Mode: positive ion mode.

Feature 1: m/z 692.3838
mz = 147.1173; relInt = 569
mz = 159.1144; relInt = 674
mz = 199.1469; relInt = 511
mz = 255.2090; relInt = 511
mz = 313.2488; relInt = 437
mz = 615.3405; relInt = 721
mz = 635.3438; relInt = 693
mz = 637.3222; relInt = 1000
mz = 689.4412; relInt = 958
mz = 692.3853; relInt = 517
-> Tentative composition C33H58NO14+. This scan alone may not settle the call. Retention 6.1 min.

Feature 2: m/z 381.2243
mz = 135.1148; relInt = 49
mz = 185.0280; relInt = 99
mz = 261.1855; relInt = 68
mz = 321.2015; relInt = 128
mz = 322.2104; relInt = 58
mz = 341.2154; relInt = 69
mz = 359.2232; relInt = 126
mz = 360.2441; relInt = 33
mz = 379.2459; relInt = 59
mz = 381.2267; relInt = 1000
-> Tentative composition C19H34NaO6+. This scan alone may not settle the call. Retention 6.1 min.

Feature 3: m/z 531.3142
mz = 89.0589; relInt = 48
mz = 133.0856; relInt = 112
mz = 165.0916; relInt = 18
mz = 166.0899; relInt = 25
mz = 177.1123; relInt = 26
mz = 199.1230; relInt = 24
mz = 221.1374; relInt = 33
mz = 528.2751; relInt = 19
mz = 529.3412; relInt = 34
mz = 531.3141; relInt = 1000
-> Tentative composition C27H47O10+. This scan alone may not settle the call. Retention 6.1 min.
Peak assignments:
  89.0589: C4H9O2+
  133.0856: C6H13O3+
  165.0916: C10H13O2+
  221.1374: C10H21O5+
  531.3141: precursor

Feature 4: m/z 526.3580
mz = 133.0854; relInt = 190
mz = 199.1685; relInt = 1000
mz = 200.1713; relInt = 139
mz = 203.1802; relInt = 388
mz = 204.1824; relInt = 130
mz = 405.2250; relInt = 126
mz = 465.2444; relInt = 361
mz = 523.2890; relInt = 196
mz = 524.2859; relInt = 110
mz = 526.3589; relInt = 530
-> Tentative composition C25H52NO10+. Retention 6.1 min.
Peak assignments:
  133.0854: C6H13O3+
  199.1685: C12H23O2+
  203.1802: C15H23+
  526.3589: precursor
Structure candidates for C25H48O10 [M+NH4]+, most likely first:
  CCCCCCCCCC(=O)OCCOCCOCCOCCOCCOCCOCC(=O)OC: 0.36
  CCCCCCCCCC(=O)OCCOCCOCCOCCOCCOCCOCCC(=O)O: 0.20
  something else: 0.44

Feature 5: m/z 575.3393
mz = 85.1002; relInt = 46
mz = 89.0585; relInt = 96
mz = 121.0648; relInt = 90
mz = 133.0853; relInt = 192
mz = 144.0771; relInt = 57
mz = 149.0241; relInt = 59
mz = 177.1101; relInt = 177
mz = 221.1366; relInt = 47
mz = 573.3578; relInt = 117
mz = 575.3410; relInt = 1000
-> Low-mass fragments fit 121.0648 C8H9O+, 85.1002 C6H13+. No formula scored well. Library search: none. Retention 6.1 min.

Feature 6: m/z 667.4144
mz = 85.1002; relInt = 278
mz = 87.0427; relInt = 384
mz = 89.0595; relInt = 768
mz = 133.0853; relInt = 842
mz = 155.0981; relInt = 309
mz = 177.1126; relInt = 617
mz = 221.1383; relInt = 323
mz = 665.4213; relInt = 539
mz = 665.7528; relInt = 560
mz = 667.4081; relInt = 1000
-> Low-mass fragments fit 89.0595 C4H9O2+, 85.1002 C6H13+. Often a marker: 89.0595 (polyethylene glycol unit); isomers are possible. No formula scored well. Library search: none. Retention 6.1 min.

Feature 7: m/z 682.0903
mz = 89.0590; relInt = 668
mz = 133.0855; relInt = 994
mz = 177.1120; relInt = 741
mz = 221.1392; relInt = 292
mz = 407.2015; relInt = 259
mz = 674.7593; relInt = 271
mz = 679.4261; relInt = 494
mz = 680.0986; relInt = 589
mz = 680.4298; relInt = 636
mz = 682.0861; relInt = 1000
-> Low-mass fragments fit 89.0590 C4H9O2+. Often a marker: 89.0590 (polyethylene glycol unit); isomers are possible. No formula scored well. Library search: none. Retention 6.1 min.

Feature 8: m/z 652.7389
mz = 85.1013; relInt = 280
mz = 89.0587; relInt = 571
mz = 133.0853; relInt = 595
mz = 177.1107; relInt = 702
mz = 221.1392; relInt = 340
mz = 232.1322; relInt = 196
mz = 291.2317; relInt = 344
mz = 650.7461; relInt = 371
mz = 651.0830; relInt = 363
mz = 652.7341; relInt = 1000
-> Low-mass fragments fit 89.0587 C4H9O2+, 85.1013 C6H13+. Often a marker: 89.0587 (polyethylene glycol unit); isomers are possible. No formula scored well. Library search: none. Retention 6.1 min.

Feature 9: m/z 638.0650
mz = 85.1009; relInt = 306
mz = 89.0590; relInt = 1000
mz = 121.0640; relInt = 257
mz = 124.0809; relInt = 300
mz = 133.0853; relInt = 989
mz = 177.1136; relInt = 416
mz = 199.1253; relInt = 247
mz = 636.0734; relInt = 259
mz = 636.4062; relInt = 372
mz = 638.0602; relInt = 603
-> Low-mass fragments fit 89.0590 C4H9O2+, 85.1009 C6H13+. Often a marker: 89.0590 (polyethylene glycol unit); isomers are possible. No formula scored well. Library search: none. Retention 6.2 min.

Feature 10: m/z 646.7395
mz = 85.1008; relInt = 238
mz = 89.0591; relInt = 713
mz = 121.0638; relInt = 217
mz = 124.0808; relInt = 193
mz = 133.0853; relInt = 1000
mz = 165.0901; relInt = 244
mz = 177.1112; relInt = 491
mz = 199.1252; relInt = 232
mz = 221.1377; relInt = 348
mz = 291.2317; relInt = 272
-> Low-mass fragments fit 89.0591 C4H9O2+, 85.1008 C6H13+. Often a marker: 89.0591 (polyethylene glycol unit); isomers are possible. No formula scored well. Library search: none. Retention 6.2 min.

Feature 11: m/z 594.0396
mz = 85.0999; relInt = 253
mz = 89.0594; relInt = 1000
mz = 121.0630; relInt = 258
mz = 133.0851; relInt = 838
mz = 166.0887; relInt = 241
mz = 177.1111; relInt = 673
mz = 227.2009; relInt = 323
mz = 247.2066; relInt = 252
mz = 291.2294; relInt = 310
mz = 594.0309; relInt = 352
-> Low-mass fragments fit 89.0594 C4H9O2+. Often a marker: 89.0594 (polyethylene glycol unit); isomers are possible. No formula scored well. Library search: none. Retention 6.2 min.

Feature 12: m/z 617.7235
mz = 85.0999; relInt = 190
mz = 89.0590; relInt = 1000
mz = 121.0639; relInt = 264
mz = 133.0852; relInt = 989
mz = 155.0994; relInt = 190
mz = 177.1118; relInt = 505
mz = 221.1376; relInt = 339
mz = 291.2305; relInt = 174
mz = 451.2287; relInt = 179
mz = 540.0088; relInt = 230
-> Low-mass fragments fit 89.0590 C4H9O2+. Often a marker: 89.0590 (polyethylene glycol unit); isomers are possible. No formula scored well. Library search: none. Retention 6.2 min.

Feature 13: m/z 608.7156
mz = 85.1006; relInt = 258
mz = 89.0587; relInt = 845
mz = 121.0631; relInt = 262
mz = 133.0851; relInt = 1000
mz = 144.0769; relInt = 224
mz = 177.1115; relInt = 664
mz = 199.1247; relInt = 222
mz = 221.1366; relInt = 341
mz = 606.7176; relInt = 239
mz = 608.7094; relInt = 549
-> Low-mass fragments fit 89.0587 C4H9O2+, 85.1006 C6H13+. Often a marker: 89.0587 (polyethylene glycol unit); isomers are possible. No formula scored well. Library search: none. Retention 6.2 min.

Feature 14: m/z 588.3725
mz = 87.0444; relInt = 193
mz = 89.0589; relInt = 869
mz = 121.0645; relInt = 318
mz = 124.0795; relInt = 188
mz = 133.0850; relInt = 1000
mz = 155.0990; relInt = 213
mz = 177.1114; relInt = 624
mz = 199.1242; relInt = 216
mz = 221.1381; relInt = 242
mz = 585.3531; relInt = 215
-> Low-mass fragments fit 89.0589 C4H9O2+, 87.0444 C4H7O2+. Often a marker: 89.0589 (polyethylene glycol unit); isomers are possible. No formula scored well. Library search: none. Retention 6.2 min.

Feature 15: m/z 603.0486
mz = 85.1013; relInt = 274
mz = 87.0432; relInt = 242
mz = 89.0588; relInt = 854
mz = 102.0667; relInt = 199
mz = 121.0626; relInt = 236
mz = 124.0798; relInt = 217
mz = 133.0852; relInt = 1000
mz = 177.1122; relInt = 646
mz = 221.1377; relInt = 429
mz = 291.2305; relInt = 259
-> Low-mass fragments fit 89.0588 C4H9O2+, 87.0432 C4H7O2+, 85.1013 C6H13+. Often a marker: 89.0588 (polyethylene glycol unit); isomers are possible. No formula scored well. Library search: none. Retention 6.2 min.

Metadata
Source: Homo sapiens
Instrument: maXis impact HD
This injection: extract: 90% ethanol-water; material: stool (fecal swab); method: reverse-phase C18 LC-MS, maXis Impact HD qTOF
Study: American Gut Phase 1 - Metabolomics
